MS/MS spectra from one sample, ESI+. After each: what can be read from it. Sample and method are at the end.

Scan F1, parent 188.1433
80.9479 7; 140.1538 5; 148.1118 100 <C10H14N+>; 149.0237 9; 174.1143 6
174.1279 11 <C12H16N+>
ID: Ion formula probably C13H18N+. RT = 557 s.
Ranked candidates for C13H19NO [M+H-H2O]+: CC(=O)CC(C)NCCc1ccccc1, p=19% | not listed, p=81%

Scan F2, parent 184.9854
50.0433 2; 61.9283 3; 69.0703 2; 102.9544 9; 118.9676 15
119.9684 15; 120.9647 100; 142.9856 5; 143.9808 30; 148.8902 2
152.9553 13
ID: Likely inorganic or metal-containing ion. RT = 574 s

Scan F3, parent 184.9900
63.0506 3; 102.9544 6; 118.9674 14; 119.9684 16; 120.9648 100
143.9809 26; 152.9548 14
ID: Likely inorganic or metal-containing ion. RT = 564 s

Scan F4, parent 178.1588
83.0852 1 <C6H11+>; 88.0215 1; 121.0885 1; 134.0964 9 <C9H12N+>; 135.0999 1
136.1117 1 <C9H14N+>; 155.9745 1; 178.1586 100 <C12H20N+ precursor>
ID: Likely formula C12H19N ([M+H]+, ion C12H20N+). RT = 564 s

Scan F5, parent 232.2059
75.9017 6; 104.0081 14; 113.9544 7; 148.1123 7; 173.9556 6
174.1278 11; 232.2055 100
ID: Composition C16H26N+; not identified further. A better scan would help confirm this. RT = 545 s

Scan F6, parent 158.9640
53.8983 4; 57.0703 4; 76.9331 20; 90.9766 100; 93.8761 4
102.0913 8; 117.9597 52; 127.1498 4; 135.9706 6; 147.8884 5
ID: Likely inorganic or metal-containing ion. RT = 560 s

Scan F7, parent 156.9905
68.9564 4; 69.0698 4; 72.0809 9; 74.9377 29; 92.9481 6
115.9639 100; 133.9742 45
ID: Likely inorganic or metal-containing ion. RT = 576 s

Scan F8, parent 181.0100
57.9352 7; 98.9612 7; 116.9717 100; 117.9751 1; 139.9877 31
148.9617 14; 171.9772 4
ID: Likely inorganic or metal-containing ion. RT = 563 s

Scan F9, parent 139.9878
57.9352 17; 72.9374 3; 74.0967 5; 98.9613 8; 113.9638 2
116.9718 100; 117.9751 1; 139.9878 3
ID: Likely inorganic or metal-containing ion. A better scan would help confirm this. RT = 541 s

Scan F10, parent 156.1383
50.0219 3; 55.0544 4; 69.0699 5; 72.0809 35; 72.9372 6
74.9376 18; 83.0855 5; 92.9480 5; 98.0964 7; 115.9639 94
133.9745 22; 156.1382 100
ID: Likely formula C9H17NO ([M+H]+, ion C9H18NO+). RT = 559 s

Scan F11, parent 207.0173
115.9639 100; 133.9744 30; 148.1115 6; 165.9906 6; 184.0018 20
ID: Likely inorganic or metal-containing ion. RT = 569 s

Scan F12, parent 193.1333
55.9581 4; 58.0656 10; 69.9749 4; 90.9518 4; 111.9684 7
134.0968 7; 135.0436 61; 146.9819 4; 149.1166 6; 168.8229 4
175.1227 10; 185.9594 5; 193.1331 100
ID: Ion formula probably C11H17N2O+. RT = 550 s

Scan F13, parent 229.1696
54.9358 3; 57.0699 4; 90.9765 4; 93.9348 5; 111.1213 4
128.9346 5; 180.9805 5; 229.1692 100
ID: Ion formula probably C15H21N2+. A better scan would help confirm this. RT = 559 s

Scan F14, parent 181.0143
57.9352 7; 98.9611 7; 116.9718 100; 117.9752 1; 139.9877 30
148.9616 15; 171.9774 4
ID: Likely inorganic or metal-containing ion. RT = 552 s

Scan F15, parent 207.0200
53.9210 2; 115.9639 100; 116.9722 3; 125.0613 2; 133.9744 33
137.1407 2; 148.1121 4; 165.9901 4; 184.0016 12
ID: Likely inorganic or metal-containing ion. A better scan would help confirm this. RT = 579 s

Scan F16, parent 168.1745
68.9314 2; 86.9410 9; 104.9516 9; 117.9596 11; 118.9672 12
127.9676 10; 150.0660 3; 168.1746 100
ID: Likely inorganic or metal-containing ion. RT = 580 s

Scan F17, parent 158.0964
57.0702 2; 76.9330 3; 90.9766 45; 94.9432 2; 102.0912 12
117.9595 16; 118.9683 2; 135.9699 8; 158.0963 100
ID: Likely inorganic or metal-containing ion. A better scan would help confirm this. RT = 560 s

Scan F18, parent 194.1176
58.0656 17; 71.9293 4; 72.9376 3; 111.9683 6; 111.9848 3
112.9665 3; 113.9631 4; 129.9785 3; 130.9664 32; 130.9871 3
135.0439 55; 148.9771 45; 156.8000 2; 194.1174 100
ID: Likely formula C11H16NO2 ([M]+, ion C11H16NO2+). RT = 549 s

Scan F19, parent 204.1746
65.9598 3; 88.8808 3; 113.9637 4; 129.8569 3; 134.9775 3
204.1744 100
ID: Ion formula probably C14H22N+. A better scan would help confirm this. RT = 585 s

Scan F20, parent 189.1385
50.6034 2; 55.3560 3; 60.5230 3; 105.4780 3; 131.3656 3
134.0963 4; 148.1119 100 <C10H14N+>; 174.1274 16
ID: Composition C12H17N2+; not identified further. RT = 561 s

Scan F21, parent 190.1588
134.0961 3 <C9H12N+>; 136.8258 2; 148.1117 8 <C10H14N+>; 149.0228 6; 174.1143 2
190.1588 100 <C13H20N+ precursor>
ID: Likely formula C13H19N ([M+H]+, ion C13H20N+). RT = 578 s.
Ranked candidates for C13H19N [M+H]+: 2,4,7,8-tetramethyl-1,2,3,4-tetrahydroquinoline, Cc1ccc2c(c1C)NC(C)CC2C, p=14% | not listed, p=86%

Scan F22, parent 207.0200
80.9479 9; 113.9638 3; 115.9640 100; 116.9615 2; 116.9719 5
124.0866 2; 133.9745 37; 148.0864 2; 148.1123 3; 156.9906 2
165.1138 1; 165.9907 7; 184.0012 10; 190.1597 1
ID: Likely inorganic or metal-containing ion. A better scan would help confirm this. RT = 548 s

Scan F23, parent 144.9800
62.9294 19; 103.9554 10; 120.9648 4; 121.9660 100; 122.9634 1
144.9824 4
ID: Likely inorganic or metal-containing ion. A better scan would help confirm this. RT = 588 s

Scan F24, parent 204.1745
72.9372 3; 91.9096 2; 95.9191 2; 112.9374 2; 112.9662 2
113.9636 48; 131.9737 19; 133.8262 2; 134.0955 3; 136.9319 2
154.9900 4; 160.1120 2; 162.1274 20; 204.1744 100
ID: Ion formula probably C14H22N+. A better scan would help confirm this. RT = 564 s

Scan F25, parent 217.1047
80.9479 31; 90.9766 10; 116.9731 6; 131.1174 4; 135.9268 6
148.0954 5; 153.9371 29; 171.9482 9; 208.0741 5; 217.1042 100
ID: Likely inorganic or metal-containing ion. RT = 560 s

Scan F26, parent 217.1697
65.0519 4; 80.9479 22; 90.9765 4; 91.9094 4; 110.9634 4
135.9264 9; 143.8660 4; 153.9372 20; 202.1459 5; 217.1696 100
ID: Ion formula probably C14H21N2+. Another ion of the same compound would help confirm this. RT = 564 s

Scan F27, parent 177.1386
55.0568 1; 65.8844 1; 88.0215 1; 111.9677 1; 119.0490 1
134.0962 42 <C9H12N+>; 135.1024 1; 135.9259 1; 136.1117 1; 153.9360 1
160.1113 2 <C11H14N+>; 177.1379 100 <C11H17N2+ precursor>
ID: Likely formula C11H16N2 ([M+H]+, ion C11H17N2+). RT = 554 s.
Ranked candidates for C11H16N2 [M+H]+: 1-(3-Methylphenyl)piperazine, Cc1cccc(N2CCNCC2)c1, p=20% | 1-(4-methylphenyl)piperazine, Cc1ccc(N2CCNCC2)cc1, p=5% | Ortho-Methylphenylpiperazine, Cc1ccccc1N1CCNCC1, p=3% | 1-methyl-3-phenylpiperazine, CN1CCNC(c2ccccc2)C1, p=3% | not listed, p=69%

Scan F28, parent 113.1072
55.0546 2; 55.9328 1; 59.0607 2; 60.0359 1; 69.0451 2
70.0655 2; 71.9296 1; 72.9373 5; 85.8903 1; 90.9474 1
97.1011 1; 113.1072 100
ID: Likely formula C6H12N2 ([M+H]+, ion C6H13N2+). RT = 565 s

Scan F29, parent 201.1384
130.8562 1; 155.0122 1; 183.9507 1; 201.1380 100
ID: Composition C13H17N2+; not identified further. A better scan would help confirm this. RT = 559 s

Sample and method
MS platform: Q Exactive
Method: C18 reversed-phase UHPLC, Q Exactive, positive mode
Run type: blank
Title: SEED - Rat Cecum
